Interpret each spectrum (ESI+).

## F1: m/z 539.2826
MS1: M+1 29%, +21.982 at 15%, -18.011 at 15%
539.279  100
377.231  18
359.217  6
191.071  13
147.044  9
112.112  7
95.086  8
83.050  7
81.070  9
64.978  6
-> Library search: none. No confident formula. Losses from the precursor: C6H10O5 to 377.231. Fragments with one fitting formula: 112.112 C7H14N+, 95.086 C7H11+, 83.050 C5H7O+, 81.070 C6H9+. Eluted at 6.1 min. Collision energy 40.

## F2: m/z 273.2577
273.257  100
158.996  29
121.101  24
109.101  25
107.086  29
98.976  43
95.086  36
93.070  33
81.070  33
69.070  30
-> Ion formula C20H33+; adduct and structure open. The spectrum may be mixed. Eluted at 6.1 min. Collision energy 40.
Annotated peaks: 69.070 C5H9+; 81.070 C6H9+; 93.070 C7H9+; 95.086 C7H11+; 107.086 C8H11+; 109.101 C8H13+; 121.101 C9H13+; 273.257 precursor

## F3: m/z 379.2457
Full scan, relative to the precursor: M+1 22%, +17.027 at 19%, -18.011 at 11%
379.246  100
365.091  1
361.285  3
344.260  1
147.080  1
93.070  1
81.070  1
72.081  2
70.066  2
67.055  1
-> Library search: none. No confident formula. Fragments with one fitting formula: 93.070 C7H9+, 81.070 C6H9+, 72.081 C4H10N+, 70.066 C4H8N+, 67.055 C5H7+. Possible markers: 70.066 (proline immonium). Eluted at 6.1 min. Collision energy 40.

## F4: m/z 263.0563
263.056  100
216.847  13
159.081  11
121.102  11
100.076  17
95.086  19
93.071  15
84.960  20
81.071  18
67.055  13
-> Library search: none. No confident formula. Fragments with one fitting formula: 100.076 C5H10NO+, 93.071 C7H9+, 67.055 C5H7+. The spectrum may be mixed. Eluted at 6.1 min. Collision energy 40.

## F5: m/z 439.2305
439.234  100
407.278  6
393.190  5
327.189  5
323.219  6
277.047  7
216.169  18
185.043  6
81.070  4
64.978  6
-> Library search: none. No confident formula. Fragments with one fitting formula: 81.070 C6H9+. The spectrum may be mixed. Eluted at 6.1 min. Collision energy 40.

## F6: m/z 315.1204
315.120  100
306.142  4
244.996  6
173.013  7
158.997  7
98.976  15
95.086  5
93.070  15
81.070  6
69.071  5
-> Ion formula probably C16H20NaO5+. Another ion of the same compound would help confirm this. The spectrum may be mixed. Eluted at 6.1 min. Collision energy 40.

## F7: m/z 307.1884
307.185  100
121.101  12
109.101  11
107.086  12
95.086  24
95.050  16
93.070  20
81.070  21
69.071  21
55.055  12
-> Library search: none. No confident formula. Fragments with one fitting formula: 121.101 C9H13+, 109.101 C8H13+, 107.086 C8H11+, 95.086 C7H11+, 95.050 C6H7O+, 93.070 C7H9+, 81.070 C6H9+, 69.071 C5H9+, 55.055 C4H7+. The spectrum may be mixed. Eluted at 6.1 min. Collision energy 40.

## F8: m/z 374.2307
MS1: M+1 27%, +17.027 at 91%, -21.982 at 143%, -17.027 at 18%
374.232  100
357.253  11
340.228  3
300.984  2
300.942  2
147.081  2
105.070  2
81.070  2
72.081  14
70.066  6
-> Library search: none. No confident formula. Fragments with one fitting formula: 105.070 C8H9+, 81.070 C6H9+, 72.081 C4H10N+, 70.066 C4H8N+. Possible markers: 70.066 (proline immonium). Eluted at 6.1 min. Collision energy 40.

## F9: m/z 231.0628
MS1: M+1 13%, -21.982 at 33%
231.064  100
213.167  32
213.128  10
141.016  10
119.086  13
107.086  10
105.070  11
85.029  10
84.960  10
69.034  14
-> Ion formula C11H12NaO4+; adduct and structure open. Another ion of the same compound would help confirm this. Eluted at 6.1 min. Collision energy 40.
Annotated peaks: 69.034 C4H5O+; 85.029 C4H5O2+; 105.070 C8H9+; 107.086 C8H11+; 119.086 C9H11+; 141.016 C4H6NaO4+ (C7H6 lost); 231.064 precursor

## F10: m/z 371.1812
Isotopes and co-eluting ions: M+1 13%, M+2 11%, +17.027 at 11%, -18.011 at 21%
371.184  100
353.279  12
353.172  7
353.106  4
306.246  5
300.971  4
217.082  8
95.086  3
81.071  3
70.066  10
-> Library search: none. No confident formula. Losses from the precursor: H2O to 353.172. Fragments with one fitting formula: 95.086 C7H11+, 81.071 C6H9+, 70.066 C4H8N+. Possible markers: 70.066 (proline immonium). Eluted at 6.1 min. Collision energy 40.

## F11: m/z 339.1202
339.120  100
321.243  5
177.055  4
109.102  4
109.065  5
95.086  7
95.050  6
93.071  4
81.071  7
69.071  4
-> Likely formula C18H20O5 ([M+Na]+, ion C18H20NaO5+). The spectrum may be mixed. Eluted at 6.1 min. Collision energy 40.
Annotated peaks: 69.071 C5H9+; 81.071 C6H9+; 93.071 C7H9+; 95.050 C6H7O+; 95.086 C7H11+; 109.065 C7H9O+; 109.102 C8H13+; 177.055 C10H9O3+; 339.120 precursor

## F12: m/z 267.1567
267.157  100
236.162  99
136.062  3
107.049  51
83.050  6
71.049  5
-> Ion formula probably C13H24NaO4+. Another ion of the same compound would help confirm this. The spectrum may be mixed. Eluted at 6.1 min. Collision energy 40.

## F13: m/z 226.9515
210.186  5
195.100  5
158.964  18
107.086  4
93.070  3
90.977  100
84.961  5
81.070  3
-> Probably not a sample metabolite as such: salt cluster ion, C3HO4F3Na3+. The spectrum may be mixed. Eluted at 6.1 min. Collision energy 40.

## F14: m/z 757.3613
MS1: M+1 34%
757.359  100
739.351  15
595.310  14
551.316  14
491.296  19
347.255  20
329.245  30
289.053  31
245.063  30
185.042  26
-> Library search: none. No confident formula. Losses from the precursor: C6H10O5 to 595.310. Eluted at 6.1 min. Collision energy 40.

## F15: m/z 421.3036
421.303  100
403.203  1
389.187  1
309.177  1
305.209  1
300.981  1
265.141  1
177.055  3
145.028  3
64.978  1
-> Ion formula probably C22H42N2NaO4+. Another ion of the same compound would help confirm this. The spectrum may be mixed. Eluted at 6.1 min. Collision energy 40.

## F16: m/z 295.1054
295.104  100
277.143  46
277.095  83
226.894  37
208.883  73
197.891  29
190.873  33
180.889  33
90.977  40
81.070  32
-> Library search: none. No confident formula. Losses from the precursor: H2O to 277.095. Fragments with one fitting formula: 81.070 C6H9+. The spectrum may be mixed. Eluted at 6.1 min. Collision energy 40.

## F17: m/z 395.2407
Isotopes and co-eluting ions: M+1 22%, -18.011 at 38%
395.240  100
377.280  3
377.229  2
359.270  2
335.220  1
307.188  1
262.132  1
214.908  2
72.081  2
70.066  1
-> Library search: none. No confident formula. Losses from the precursor: C2H4O2 to 335.220. Fragments with one fitting formula: 72.081 C4H10N+, 70.066 C4H8N+. Possible markers: 70.066 (proline immonium). Eluted at 6.1 min. Collision energy 40.

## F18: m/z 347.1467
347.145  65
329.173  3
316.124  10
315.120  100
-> Likely formula C17H24O6 ([M+Na]+, ion C17H24NaO6+). The spectrum may be mixed. Eluted at 6.1 min. Collision energy 40.
Annotated peaks: 315.120 C16H20NaO5+ (CH4O lost); 347.145 precursor

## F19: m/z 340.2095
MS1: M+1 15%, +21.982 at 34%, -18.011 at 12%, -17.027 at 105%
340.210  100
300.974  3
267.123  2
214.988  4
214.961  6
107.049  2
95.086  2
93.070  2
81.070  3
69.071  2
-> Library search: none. No confident formula. Fragments with one fitting formula: 107.049 C7H7O+, 95.086 C7H11+, 93.070 C7H9+, 81.070 C6H9+, 69.071 C5H9+. Eluted at 6.1 min. Collision energy 40.

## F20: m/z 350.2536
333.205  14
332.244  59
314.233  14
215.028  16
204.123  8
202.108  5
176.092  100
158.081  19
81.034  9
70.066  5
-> Likely formula C17H35NO6 ([M+H]+, ion C17H36NO6+). The spectrum may be mixed. Eluted at 6.1 min. Collision energy 40.
Annotated peaks: 70.066 C4H8N+; 81.034 C5H5O+; 158.081 C7H12NO3+; 176.092 C7H14NO4+; 314.233 C17H32NO4+ (2 H2O lost); 332.244 C17H34NO5+ (H2O lost)
Chance of each structure for C17H35NO6 [M+H]+: CCCCCCCCOCCCN1C(O)C(O)C(O)C(O)C1CO (in silico) 0.10; not listed 0.90

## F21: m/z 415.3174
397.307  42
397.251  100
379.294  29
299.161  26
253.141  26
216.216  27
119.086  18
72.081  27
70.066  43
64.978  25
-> Ion formula probably C22H43N2O5+. Another ion of the same compound would help confirm this. The spectrum may be mixed. Eluted at 6.1 min. Collision energy 40.

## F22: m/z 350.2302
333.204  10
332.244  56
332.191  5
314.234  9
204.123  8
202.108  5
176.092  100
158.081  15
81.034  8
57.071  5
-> Ion formula probably C18H33NNaO4+. Another ion of the same compound would help confirm this. The spectrum may be mixed. Eluted at 6.1 min. Collision energy 40.
Annotated peaks: 57.071 C4H9+; 81.034 C5H5O+; 158.081 C7H12NO3+; 176.092 C7H14NO4+; 202.108 C9H16NO4+; 204.123 C9H18NO4+; 314.234 C17H32NO4+ (CHNa lost); 333.204 C18H30NaO4+ (NH3 lost)

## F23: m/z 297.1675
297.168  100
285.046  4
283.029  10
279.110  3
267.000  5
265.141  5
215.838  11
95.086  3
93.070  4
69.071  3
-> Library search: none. No confident formula. Fragments with one fitting formula: 95.086 C7H11+, 93.070 C7H9+, 69.071 C5H9+. The spectrum may be mixed. Eluted at 6.1 min. Collision energy 40.

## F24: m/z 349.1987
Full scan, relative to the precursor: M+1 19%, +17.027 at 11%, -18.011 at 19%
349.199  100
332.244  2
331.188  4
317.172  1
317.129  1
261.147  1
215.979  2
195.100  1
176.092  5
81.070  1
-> Ion formula probably C18H30NaO5+. A better scan would help confirm this. Eluted at 6.1 min. Collision energy 40.

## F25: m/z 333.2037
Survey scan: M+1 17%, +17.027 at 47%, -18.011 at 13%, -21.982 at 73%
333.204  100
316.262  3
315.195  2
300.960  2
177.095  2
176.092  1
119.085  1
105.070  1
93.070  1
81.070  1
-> Ion formula probably C18H30NaO4+. Eluted at 6.1 min. Collision energy 40.
Annotated peaks: 81.070 C6H9+; 93.070 C7H9+; 105.070 C8H9+; 119.085 C9H11+; 315.195 C18H28NaO3+ (H2O lost); 333.204 precursor

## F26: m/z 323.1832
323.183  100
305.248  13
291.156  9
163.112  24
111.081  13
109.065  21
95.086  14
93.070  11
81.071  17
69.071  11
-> Ion formula probably C16H28NaO5+. Another ion of the same compound would help confirm this. The spectrum may be mixed. Eluted at 6.1 min. Collision energy 40.
Annotated peaks: 69.071 C5H9+; 81.071 C6H9+; 93.070 C7H9+; 95.086 C7H11+; 109.065 C7H9O+; 111.081 C7H11O+; 163.112 C11H15O+; 323.183 precursor

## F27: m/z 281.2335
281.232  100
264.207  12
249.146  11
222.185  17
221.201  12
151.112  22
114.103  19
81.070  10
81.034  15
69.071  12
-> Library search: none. Ranked ion formulas (unconfirmed): C15H29N4O+ 0.95. Top candidate: [M+H]+ of C15H28N4O. Assuming C15H29N4O+: peaks explained: 264.207 C15H26N3O+, 221.201 C14H25N2+, 151.112 C10H15O+, 114.103 C5H12N3+, 81.070 C6H9+, 81.034 C5H5O+, 69.071 C5H9+. Losses from the precursor: NH3 to 264.207. The spectrum may be mixed. Eluted at 6.1 min. Collision energy 40.

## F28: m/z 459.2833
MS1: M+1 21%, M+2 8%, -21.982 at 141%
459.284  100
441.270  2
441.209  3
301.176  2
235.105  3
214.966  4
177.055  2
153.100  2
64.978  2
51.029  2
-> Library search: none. No confident formula. Eluted at 6.1 min. Collision energy 40.

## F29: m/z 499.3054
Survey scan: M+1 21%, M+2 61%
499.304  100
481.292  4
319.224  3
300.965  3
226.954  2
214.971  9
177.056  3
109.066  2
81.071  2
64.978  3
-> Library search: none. No confident formula. Fragments with one fitting formula: 109.066 C7H9O+, 81.071 C6H9+. Eluted at 6.1 min. Collision energy 40.

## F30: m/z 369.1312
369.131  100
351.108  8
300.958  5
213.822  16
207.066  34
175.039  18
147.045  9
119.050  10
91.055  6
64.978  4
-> Ion formula probably C19H22NaO6+. The call may need more than this one scan. The spectrum may be mixed. Eluted at 6.1 min. Collision energy 40.
Annotated peaks: 91.055 C7H7+; 119.050 C8H7O+; 147.045 C9H7O2+; 175.039 C10H7O3+; 207.066 C11H11O4+; 369.131 precursor
Chance of each structure for C19H22O6 [M+Na]+: CCC(C)C(=O)OC1c2c(ccc3ccc(=O)oc23)OC(C)(C)C1O 0.05; CC(C)CC(=O)OC1c2c(ccc3ccc(=O)oc23)OC(C)(C)C1O 0.03; CCC(C)C(=O)OC1C(O)c2c(ccc3ccc(=O)oc23)OC1(C)C 0.03; not listed 0.89

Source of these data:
Source: Triticum aestivum
Instrument: Thermo Q Exactive HF-X Orbitrap
Method: positive polarity, C18
Extract: 80% methanol
Material: grain
Strain: Zhoumai 22
Sample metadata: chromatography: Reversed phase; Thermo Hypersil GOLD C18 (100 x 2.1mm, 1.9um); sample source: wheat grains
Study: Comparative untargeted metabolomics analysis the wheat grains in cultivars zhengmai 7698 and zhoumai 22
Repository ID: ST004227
